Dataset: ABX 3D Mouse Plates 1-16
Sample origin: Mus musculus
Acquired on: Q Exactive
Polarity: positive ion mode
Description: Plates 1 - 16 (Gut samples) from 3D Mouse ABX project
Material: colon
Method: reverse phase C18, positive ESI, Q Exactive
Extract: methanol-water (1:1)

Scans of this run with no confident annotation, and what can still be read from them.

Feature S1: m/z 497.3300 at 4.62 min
m/z 57.0341 2, 59.0497 100 C3H7O+, 70.0653 1, 70.8798 1, 72.0813 2, 85.0649 1, 86.0966 2, 93.0820 1, 103.0754 13 C5H11O2+, 117.0915 3, 120.1356 1, 131.0705 81 C6H11O3+, 189.1119 1, 331.0810 10, 447.3450 2
Assignment: C24H49O10+; most likely C24H48O10 as [M+H]+. No structure assigned. Confidence 0.82.
Chance of each structure for C24H48O10 [M+H]+: CC(O)COC(C)COC(C)COC(C)COC(C)COC(C)COC(C)COC(C)C(=O)O (in silico): 18%; CC(O)COC(C)COC(C)COC(C)C(=O)OC(C)COC(C)COC(C)COC(C)CO: 5%; CC(O)COC(C)COC(C)COC(C)COC(C)COC(C)COC(C)COCCC(=O)O: 4%; none of these: 73%

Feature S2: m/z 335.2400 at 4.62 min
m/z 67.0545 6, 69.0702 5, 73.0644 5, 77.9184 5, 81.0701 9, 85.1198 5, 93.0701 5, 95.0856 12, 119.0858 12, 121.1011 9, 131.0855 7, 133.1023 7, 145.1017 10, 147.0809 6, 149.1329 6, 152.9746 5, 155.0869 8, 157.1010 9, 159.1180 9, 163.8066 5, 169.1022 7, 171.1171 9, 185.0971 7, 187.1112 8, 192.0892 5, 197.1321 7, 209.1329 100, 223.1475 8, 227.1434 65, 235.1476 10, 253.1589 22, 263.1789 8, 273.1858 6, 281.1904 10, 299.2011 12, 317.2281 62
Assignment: Low-mass fragments fit 149.1329 C11H17+, 145.1017 C11H13+, 131.0855 C10H11+, 121.1011 C9H13+, 119.0858 C9H11+, 95.0856 C7H11+, 93.0701 C7H9+, 81.0701 C6H9+, 69.0702 C5H9+, 67.0545 C5H7+.

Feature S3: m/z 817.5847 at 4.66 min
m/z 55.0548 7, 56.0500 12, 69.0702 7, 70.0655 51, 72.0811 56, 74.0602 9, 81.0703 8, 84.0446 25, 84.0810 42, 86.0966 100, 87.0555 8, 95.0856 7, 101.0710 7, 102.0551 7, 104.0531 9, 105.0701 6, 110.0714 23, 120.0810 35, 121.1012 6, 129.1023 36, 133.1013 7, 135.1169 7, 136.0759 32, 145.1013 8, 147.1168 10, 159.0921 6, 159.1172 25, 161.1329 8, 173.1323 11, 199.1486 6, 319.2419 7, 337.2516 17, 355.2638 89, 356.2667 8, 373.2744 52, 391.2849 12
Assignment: Low-mass fragments fit 173.1323 C13H17+, 161.1329 C12H17+, 159.1172 C12H15+, 159.0921 C10H11N2+, 147.1168 C11H15+, 145.1013 C11H13+, 136.0759 C8H10NO+, 135.1169 C10H15+, 133.1013 C10H13+, 129.1023 C6H13N2O+, 121.1012 C9H13+, 120.0810 C8H10N+, 110.0714 C5H8N3+, 105.0701 C8H9+, 102.0551 C4H8NO2+, 101.0710 C4H9N2O+, 95.0856 C7H11+, 87.0555 C3H7N2O+, 86.0966 C5H12N+, 84.0810 C5H10N+, 84.0446 C4H6NO+, 81.0703 C6H9+, 74.0602 C3H8NO+, 72.0811 C4H10N+, 70.0655 C4H8N+, 69.0702 C5H9+, 56.0500 C3H6N+, 55.0548 C4H7+. Possible markers: 136.0759 (tyrosine immonium), 120.0810 (phenylalanine immonium), 110.0714 (histidine immonium).

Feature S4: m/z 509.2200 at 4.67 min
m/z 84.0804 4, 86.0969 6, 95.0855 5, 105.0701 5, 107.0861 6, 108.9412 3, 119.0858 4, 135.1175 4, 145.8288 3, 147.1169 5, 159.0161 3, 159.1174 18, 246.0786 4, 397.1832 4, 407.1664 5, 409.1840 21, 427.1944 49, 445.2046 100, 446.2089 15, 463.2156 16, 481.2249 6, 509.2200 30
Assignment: Neutral losses: CH2O2 to 463.2156, CH2O2 + H2O to 445.2046. Low-mass fragments fit 159.1174 C12H15+, 107.0861 C8H11+, 95.0855 C7H11+, 86.0969 C5H12N+.

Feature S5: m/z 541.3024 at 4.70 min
m/z 59.0497 5 C3H7O+, 70.0654 15 C4H8N+, 72.0810 5 C4H10N+, 84.0811 5 C5H10N+, 86.0967 19 C5H12N+, 96.9511 3, 116.0708 43 C5H10NO2+, 120.0811 33 C8H10N+, 122.0602 6 C7H8NO+, 138.0915 86 C8H12NO+, 140.1072 15 C8H14NO+, 181.2027 3, 207.1498 22 C12H19N2O+, 235.1447 11 C13H19N2O2+, 251.1754 100 C14H23N2O2+, 252.1814 4, 263.1397 19 C14H19N2O3+, 279.1697 49 C15H23N2O3+, 280.1756 3, 334.6603 3, 382.2147 5, 426.2411 12, 522.0602 4, 541.3021 5 precursor
Assignment: C29H41N4O6+; most likely C29H40N4O6 as [M+H]+. No structure assigned. Confidence 0.74.

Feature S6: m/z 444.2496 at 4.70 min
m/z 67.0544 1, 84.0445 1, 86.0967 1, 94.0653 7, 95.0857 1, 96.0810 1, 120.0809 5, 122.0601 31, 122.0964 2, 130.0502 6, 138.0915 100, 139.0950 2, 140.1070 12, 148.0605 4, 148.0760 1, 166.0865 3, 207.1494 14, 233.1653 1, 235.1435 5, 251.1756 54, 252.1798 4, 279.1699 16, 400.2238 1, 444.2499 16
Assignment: Candidate ion formulas, none certain: C24H34N3O5+, score 0.75. The first would be C24H33N3O5 as [M+H]+. Under C24H34N3O5+: assigned ions: 279.1699 C15H23N2O3+, 251.1756 C14H23N2O2+, 235.1435 C13H19N2O2+, 207.1494 C12H19N2O+, 140.1070 C8H14NO+, 138.0915 C8H12NO+, 130.0502 C5H8NO3+, 122.0601 C7H8NO+, 120.0809 C8H10N+, 94.0653 C6H8N+.

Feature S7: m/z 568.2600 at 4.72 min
m/z 50.9029 3, 69.0704 4, 70.0655 21 C4H8N+, 72.0811 22 C4H10N+, 80.0054 3, 84.0448 4, 84.0810 16 C5H10N+, 86.0965 42 C5H12N+, 107.0108 5, 110.9116 4, 120.0808 14 C8H10N+, 129.1020 7 C6H13N2O+, 136.0757 15 C8H10NO+, 253.2801 3, 267.0129 4, 345.2044 14 C19H27N3O3+•, 429.2250 100 C20H33N2O8+ loss of C5H5N3O2, 430.2285 7, 492.5999 4
Assignment: Best ion formula, uncertain: C25H38N5O10+. This spectrum alone may not be enough to confirm it. Confidence 0.56.

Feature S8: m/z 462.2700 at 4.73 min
m/z 81.0700 11 C6H9+, 86.0966 14 C5H12N+, 93.0700 4 C7H9+, 95.0857 11 C7H11+, 105.0703 9 C8H9+, 107.0856 12 C8H11+, 109.1012 11 C8H13+, 119.0857 11 C9H11+, 121.1014 8 C9H13+, 126.0221 100 C2H8NO3S+, 131.0856 8 C10H11+, 133.1014 13 C10H13+, 143.0859 4 C11H11+, 145.1018 14 C11H13+, 147.1168 11 C11H15+, 157.1013 13 C12H13+, 159.1170 19 C12H15+, 161.1332 5 C12H17+, 171.1178 7 C13H15+, 185.1328 11 C14H17+, 187.1485 4 C14H19+, 199.1488 15 C15H19+, 208.0641 24 C7H14NO4S+, 209.1325 40 C16H17+, 211.1480 10 C16H19+, 213.1645 21 C16H21+, 215.1794 4, 225.1644 12 C17H21+, 227.1437 31 C16H19O+, 227.1791 18 C17H23+, 241.1955 12 C18H25+, 269.2225 11, 319.2424 42 C24H31+ loss of C2H9NO4S, 337.2528 81 C24H33O+ loss of C2H7NO3S, 338.2568 9, 462.2677 59 precursor
Assignment: Best ion formula, uncertain: C26H40NO4S+. Confidence 0.64.
